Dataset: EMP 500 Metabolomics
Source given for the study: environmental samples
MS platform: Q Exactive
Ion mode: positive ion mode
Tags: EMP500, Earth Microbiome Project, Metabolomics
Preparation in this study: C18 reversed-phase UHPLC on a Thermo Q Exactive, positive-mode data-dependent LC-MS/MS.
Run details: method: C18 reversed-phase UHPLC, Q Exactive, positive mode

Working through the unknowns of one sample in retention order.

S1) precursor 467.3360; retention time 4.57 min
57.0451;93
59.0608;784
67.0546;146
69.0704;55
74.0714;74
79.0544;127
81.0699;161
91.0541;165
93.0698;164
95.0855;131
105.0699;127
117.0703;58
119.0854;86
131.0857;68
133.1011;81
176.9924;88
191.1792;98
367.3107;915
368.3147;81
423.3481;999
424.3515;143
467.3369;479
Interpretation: The ion is C27H47O6+. This scan alone may not settle the call.
Annotated peaks: m/z 467.3369 C27H47O6+ precursor; m/z 423.3481 C26H47O4+ (loss of CO2); m/z 191.1792 C14H23+; m/z 133.1011 C10H13+; m/z 131.0857 C10H11+; m/z 119.0854 C9H11+; m/z 117.0703 C9H9+; m/z 105.0699 C8H9+; m/z 95.0855 C7H11+; m/z 93.0698 C7H9+; m/z 91.0541 C7H7+; m/z 81.0699 C6H9+; m/z 79.0544 C6H7+; m/z 69.0704 C5H9+; m/z 67.0546 C5H7+

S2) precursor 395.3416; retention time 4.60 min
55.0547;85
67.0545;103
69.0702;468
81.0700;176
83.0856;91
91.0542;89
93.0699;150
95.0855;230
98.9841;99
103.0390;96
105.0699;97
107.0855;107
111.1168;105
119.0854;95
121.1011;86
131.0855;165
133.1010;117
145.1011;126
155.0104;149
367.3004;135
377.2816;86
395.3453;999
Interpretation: Small ions: 145.1011 C11H13+, 133.1010 C10H13+, 131.0855 C10H11+, 121.1011 C9H13+, 119.0854 C9H11+, 111.1168 C8H15+, 107.0855 C8H11+, 105.0699 C8H9+, 103.0390 C4H7O3+, 95.0855 C7H11+, 93.0699 C7H9+, 91.0542 C7H7+, 83.0856 C6H11+, 81.0700 C6H9+, 69.0702 C5H9+, 67.0545 C5H7+, 55.0547 C4H7+. Tentative formulas, best first: C27H43N2+ 0.31.

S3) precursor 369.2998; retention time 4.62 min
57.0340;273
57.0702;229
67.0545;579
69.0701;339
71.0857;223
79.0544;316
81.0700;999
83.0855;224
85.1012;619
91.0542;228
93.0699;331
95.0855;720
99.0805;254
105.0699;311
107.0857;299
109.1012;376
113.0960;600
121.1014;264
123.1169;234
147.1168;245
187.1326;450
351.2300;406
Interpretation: Ion formula probably C22H41O4+.
Annotated peaks: m/z 187.1326 C10H19O3+ (loss of C12H22O); m/z 147.1168 C11H15+; m/z 123.1169 C9H15+; m/z 121.1014 C9H13+; m/z 113.0960 C7H13O+; m/z 109.1012 C8H13+; m/z 107.0857 C8H11+; m/z 105.0699 C8H9+; m/z 99.0805 C6H11O+; m/z 95.0855 C7H11+; m/z 93.0699 C7H9+; m/z 91.0542 C7H7+; m/z 85.1012 C6H13+; m/z 83.0855 C6H11+; m/z 81.0700 C6H9+; m/z 79.0544 C6H7+; m/z 71.0857 C5H11+; m/z 69.0701 C5H9+; m/z 67.0545 C5H7+; m/z 57.0702 C4H9+; m/z 57.0340 C3H5O+

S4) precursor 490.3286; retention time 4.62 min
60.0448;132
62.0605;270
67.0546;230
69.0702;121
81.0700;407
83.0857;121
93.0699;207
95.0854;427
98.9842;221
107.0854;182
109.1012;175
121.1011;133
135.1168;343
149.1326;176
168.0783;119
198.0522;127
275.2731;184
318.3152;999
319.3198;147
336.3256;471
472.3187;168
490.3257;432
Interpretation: C25H49NO6P+; most likely C25H48NO6P as [M+H]+. No structure assigned.
Annotated peaks: m/z 490.3257 C25H49NO6P+ precursor; m/z 472.3187 C25H47NO5P+ (loss of H2O); m/z 336.3256 C22H42NO+ (loss of C3H7O5P); m/z 318.3152 C22H40N+ (loss of C3H9O6P); m/z 275.2731 C20H35+; m/z 198.0522 C5H13NO5P+; m/z 168.0783 C5H15NO3P+; m/z 149.1326 C11H17+; m/z 135.1168 C10H15+; m/z 121.1011 C9H13+; m/z 109.1012 C8H13+; m/z 107.0854 C8H11+; m/z 98.9842 H4O4P+; m/z 95.0854 C7H11+; m/z 93.0699 C7H9+; m/z 83.0857 C6H11+; m/z 81.0700 C6H9+; m/z 69.0702 C5H9+; m/z 67.0546 C5H7+; m/z 62.0605 C2H8NO+; m/z 60.0448 C2H6NO+
Possible structures for C25H48NO6P [M+H]+ (probability): CCCCCC=CCC=CCC=CCCCCCCCNCCOP(=O)(O)OCC(O)CO (in silico), p=6%; not listed, p=94%

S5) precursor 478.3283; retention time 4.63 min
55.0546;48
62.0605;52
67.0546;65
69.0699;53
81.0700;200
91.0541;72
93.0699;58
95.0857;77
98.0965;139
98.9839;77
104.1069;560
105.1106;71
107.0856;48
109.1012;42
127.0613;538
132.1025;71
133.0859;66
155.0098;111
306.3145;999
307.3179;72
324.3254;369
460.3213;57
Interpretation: Probably LPE O-19:2, C24H48NO6P, as [M+H]+.
Annotated peaks: m/z 324.3254 C21H42NO+ (loss of C3H7O5P); m/z 306.3145 C21H40N+ (loss of C3H9O6P); m/z 155.0098 C3H8O5P+; m/z 132.1025 C6H14NO2+; m/z 109.1012 C8H13+; m/z 107.0856 C8H11+; m/z 104.1069 C5H14NO+; m/z 98.9839 H4O4P+; m/z 98.0965 C6H12N+; m/z 95.0857 C7H11+; m/z 93.0699 C7H9+; m/z 91.0541 C7H7+; m/z 81.0700 C6H9+; m/z 69.0699 C5H9+; m/z 67.0546 C5H7+; m/z 62.0605 C2H8NO+; m/z 55.0546 C4H7+

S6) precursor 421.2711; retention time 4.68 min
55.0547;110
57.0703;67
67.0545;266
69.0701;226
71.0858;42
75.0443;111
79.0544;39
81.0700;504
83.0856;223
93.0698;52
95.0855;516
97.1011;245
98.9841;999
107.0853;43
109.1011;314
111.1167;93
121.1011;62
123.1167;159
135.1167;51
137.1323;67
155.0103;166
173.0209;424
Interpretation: Ion formula probably C26H38NaO3+. This ion alone may not settle the call.
Annotated peaks: m/z 173.0209 C8H6NaO3+; m/z 137.1323 C10H17+; m/z 135.1167 C10H15+; m/z 123.1167 C9H15+; m/z 121.1011 C9H13+; m/z 111.1167 C8H15+; m/z 109.1011 C8H13+; m/z 107.0853 C8H11+; m/z 97.1011 C7H13+; m/z 95.0855 C7H11+; m/z 93.0698 C7H9+; m/z 83.0856 C6H11+; m/z 81.0700 C6H9+; m/z 75.0443 C3H7O2+; m/z 71.0858 C5H11+; m/z 69.0701 C5H9+; m/z 67.0545 C5H7+; m/z 57.0703 C4H9+; m/z 55.0547 C4H7+

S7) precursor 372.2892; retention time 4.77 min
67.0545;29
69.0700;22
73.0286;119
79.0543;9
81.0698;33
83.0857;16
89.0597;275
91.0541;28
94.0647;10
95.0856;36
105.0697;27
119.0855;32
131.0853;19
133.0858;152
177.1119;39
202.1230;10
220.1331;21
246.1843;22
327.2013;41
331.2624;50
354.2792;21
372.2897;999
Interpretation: Ion formula probably C24H38NO2+.
Annotated peaks: m/z 372.2897 C24H38NO2+ precursor; m/z 354.2792 C24H36NO+ (loss of H2O); m/z 331.2624 C22H35O2+ (loss of C2H3N); m/z 246.1843 C16H24NO+ (loss of C8H14O); m/z 220.1331 C13H18NO2+ (loss of C11H20); m/z 131.0853 C10H11+; m/z 119.0855 C9H11+; m/z 105.0697 C8H9+; m/z 95.0856 C7H11+; m/z 91.0541 C7H7+; m/z 83.0857 C6H11+; m/z 81.0698 C6H9+; m/z 73.0286 C3H5O2+; m/z 69.0700 C5H9+; m/z 67.0545 C5H7+

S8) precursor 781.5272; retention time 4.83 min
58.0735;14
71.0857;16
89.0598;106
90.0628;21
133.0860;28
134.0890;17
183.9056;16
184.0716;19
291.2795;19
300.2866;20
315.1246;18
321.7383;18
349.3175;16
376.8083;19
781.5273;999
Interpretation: The ion is C38H78NaO14+. This ion alone may not settle the call.

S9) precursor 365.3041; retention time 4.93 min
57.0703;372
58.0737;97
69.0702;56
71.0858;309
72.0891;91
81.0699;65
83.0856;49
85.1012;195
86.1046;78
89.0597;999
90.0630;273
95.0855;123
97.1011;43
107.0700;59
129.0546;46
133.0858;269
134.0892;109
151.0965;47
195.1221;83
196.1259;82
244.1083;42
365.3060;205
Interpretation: Ion formula probably C23H41O3+.
Annotated peaks: m/z 365.3060 C23H41O3+ precursor; m/z 129.0546 C6H9O3+; m/z 107.0700 C4H11O3+; m/z 97.1011 C7H13+; m/z 95.0855 C7H11+; m/z 85.1012 C6H13+; m/z 83.0856 C6H11+; m/z 81.0699 C6H9+; m/z 71.0858 C5H11+; m/z 69.0702 C5H9+; m/z 57.0703 C4H9+

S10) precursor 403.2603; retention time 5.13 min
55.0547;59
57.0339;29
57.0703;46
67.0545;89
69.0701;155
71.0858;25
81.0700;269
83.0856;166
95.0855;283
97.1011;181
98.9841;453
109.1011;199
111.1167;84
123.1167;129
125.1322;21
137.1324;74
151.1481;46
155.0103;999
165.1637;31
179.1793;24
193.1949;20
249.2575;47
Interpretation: Small ions: 137.1324 C10H17+, 123.1167 C9H15+, 111.1167 C8H15+, 109.1011 C8H13+, 97.1011 C7H13+, 95.0855 C7H11+, 83.0856 C6H11+, 81.0700 C6H9+, 69.0701 C5H9+, 67.0545 C5H7+, 55.0547 C4H7+. Tentative formulas, best first: C21H40O5P+ 0.20.

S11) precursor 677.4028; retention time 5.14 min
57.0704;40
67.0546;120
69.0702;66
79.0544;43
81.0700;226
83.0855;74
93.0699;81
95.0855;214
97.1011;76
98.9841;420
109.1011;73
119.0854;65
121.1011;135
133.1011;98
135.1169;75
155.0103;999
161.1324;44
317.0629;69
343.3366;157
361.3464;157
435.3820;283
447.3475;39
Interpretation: Small ions: 135.1169 C10H15+, 133.1011 C10H13+, 121.1011 C9H13+, 119.0854 C9H11+, 109.1011 C8H13+, 97.1011 C7H13+, 95.0855 C7H11+, 93.0699 C7H9+, 83.0855 C6H11+, 81.0700 C6H9+, 69.0702 C5H9+, 67.0546 C5H7+. Tentative formulas, best first: C34H62O11P+ 0.10.

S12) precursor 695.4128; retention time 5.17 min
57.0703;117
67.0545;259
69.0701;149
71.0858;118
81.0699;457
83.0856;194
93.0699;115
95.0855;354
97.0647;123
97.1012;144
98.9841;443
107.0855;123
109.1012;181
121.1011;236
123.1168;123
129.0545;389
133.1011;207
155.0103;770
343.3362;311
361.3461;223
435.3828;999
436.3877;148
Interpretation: Small ions: 133.1011 C10H13+, 129.0545 C6H9O3+, 123.1168 C9H15+, 121.1011 C9H13+, 109.1012 C8H13+, 107.0855 C8H11+, 97.1012 C7H13+, 97.0647 C6H9O+, 95.0855 C7H11+, 93.0699 C7H9+, 83.0856 C6H11+, 81.0699 C6H9+, 71.0858 C5H11+, 69.0701 C5H9+, 67.0545 C5H7+, 57.0703 C4H9+. Tentative formulas, best first: C39H60NaO9+ 0.11.

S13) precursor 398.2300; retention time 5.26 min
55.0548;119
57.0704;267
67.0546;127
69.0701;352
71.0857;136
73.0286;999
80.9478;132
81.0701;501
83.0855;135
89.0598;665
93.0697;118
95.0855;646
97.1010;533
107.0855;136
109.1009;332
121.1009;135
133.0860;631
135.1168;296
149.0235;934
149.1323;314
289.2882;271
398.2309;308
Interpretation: Small ions: 149.1323 C11H17+, 135.1168 C10H15+, 133.0860 C6H13O3+, 121.1009 C9H13+, 109.1009 C8H13+, 107.0855 C8H11+, 97.1010 C7H13+, 95.0855 C7H11+, 93.0697 C7H9+, 89.0598 C4H9O2+, 83.0855 C6H11+, 81.0701 C6H9+, 73.0286 C3H5O2+, 71.0857 C5H11+, 69.0701 C5H9+, 67.0546 C5H7+, 57.0704 C4H9+, 55.0548 C4H7+.

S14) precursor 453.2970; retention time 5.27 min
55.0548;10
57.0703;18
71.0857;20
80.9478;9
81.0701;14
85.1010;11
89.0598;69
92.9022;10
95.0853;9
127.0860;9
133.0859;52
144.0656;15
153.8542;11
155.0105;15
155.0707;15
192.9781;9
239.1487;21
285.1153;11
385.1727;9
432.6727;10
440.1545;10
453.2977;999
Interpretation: Ion formula probably C22H46O7P+.
Annotated peaks: m/z 453.2977 C22H46O7P+ precursor; m/z 155.0707 C8H11O3+; m/z 155.0105 C3H8O5P+; m/z 133.0859 C6H13O3+; m/z 95.0853 C7H11+; m/z 89.0598 C4H9O2+; m/z 85.1010 C6H13+; m/z 81.0701 C6H9+; m/z 71.0857 C5H11+; m/z 57.0703 C4H9+; m/z 55.0548 C4H7+
Possible structures for C22H45O7P [M+H]+ (probability): CCCCCCCCCCCCCCCCCC(=O)OP(=O)(O)OCCOCCO, p=30%; not listed, p=70%

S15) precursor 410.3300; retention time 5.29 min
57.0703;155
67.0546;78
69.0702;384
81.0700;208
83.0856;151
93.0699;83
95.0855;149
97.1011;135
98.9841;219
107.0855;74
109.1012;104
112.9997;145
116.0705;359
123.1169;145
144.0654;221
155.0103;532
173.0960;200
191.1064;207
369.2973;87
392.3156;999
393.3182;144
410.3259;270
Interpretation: Small ions: 144.0654 C6H10NO3+, 123.1169 C9H15+, 116.0705 C5H10NO2+, 109.1012 C8H13+, 107.0855 C8H11+, 97.1011 C7H13+, 95.0855 C7H11+, 93.0699 C7H9+, 83.0856 C6H11+, 81.0700 C6H9+, 69.0702 C5H9+, 67.0546 C5H7+, 57.0703 C4H9+.
